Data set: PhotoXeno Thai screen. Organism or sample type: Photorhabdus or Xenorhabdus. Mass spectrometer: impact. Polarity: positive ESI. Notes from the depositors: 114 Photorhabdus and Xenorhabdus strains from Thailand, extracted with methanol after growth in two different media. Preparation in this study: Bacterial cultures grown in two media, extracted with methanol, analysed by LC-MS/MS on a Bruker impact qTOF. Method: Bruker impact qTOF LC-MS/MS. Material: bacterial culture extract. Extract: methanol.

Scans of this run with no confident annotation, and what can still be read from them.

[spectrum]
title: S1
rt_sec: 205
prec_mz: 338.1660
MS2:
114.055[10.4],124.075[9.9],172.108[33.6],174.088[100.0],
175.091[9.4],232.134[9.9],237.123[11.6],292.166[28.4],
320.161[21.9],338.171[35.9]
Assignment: Ion C14H25N3NaO5+, likely [M+Na]+ of C14H25N3O5; structure open. Another ion of the same compound would help confirm this. (p = 0.88).
Annotated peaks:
- 237.123 C12H17N2O3+
- 124.075 C7H10NO+
- 114.055 C5H8NO2+

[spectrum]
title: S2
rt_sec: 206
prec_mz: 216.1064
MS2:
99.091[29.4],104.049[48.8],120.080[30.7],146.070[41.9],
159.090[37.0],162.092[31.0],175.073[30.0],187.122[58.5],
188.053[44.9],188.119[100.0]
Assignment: Formula: undetermined. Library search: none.

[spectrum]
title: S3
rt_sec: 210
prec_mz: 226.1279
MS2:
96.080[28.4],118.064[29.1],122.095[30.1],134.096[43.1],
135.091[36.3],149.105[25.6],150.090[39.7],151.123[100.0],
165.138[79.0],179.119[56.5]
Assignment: Formula: undetermined. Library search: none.
